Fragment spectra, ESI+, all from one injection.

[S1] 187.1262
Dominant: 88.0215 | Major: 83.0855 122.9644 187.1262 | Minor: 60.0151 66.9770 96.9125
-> [M+H]+ of C9H18N2S; best candidate, uncertain: 3-cyclohexyl-1,1-dimethylthiourea, CN(C)C(=S)NC1CCCCC1. (p = 0.62). Retention time: 8.2 min.
Annotated peaks: 83.0855: C6H11+ loss of C3H8N2S | 88.0215: C3H6NS+ loss of C6H13N | 187.1262: C9H19N2S+ precursor
Structure candidates for C9H18N2S [M+H]+, most likely first: 3-cyclohexyl-1,1-dimethylthiourea, CN(C)C(=S)NC1CCCCC1, p=0.62 | something else, p=0.38

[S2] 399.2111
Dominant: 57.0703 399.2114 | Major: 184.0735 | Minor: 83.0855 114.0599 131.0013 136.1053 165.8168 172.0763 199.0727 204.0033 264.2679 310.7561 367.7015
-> Fragments with one fitting formula: 83.0855 C6H11+, 57.0703 C4H9+. No formula scored well. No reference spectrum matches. Retention time: 8.2 min.

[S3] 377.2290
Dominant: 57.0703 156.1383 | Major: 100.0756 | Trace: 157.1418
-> Fragments with one fitting formula: 156.1383 C9H18NO+, 100.0756 C5H10NO+, 57.0703 C4H9+. No formula scored well. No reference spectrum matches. Retention time: 8.1 min.

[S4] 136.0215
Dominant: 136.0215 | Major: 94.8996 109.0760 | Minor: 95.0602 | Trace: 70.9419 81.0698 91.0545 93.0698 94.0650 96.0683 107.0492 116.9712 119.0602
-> No formula scored well. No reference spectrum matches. Retention time: 8.2 min.

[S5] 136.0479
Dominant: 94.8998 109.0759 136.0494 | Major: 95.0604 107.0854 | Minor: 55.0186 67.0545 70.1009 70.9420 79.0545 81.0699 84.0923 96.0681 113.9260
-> Fragments with one fitting formula: 81.0699 C6H9+, 67.0545 C5H7+. No formula scored well. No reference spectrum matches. Retention time: 8.2 min.

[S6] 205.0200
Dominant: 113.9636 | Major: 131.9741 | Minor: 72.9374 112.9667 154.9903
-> Reads as inorganic or metal-containing ion. (p = 0.80). Retention time: 8.2 min.

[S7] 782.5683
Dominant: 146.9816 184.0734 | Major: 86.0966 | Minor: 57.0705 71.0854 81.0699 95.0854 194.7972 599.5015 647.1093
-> Likely formula C42H82NO8P ([M+Na]+, ion C42H82NNaO8P+). (p = 0.73). Retention time: 8.2 min.
Annotated peaks: 57.0705: C4H9+ | 71.0854: C5H11+ | 81.0699: C6H9+ | 86.0966: C5H12N+ | 95.0854: C7H11+ | 146.9816: C2H5NaO4P+

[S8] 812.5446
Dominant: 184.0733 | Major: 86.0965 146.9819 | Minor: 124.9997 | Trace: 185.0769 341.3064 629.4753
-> Likely formula C44H78NO10P ([M+H]+, ion C44H79NO10P+). Class: Glycerophospholipids. (p = 0.71). Retention time: 8.2 min.
Annotated peaks: 86.0965: C5H12N+ | 124.9997: C2H6O4P+ | 184.0733: C5H15NO4P+

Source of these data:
Organism or sample type: Mus musculus
MS platform: Q Exactive
Preparation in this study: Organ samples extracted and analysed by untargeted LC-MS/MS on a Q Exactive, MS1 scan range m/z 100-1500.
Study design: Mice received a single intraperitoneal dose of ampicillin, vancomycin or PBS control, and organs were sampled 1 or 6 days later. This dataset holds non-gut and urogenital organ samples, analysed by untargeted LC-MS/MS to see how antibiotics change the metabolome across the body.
Sex: female
Study: ABX 3D Mouse Plates 22-28
MassIVE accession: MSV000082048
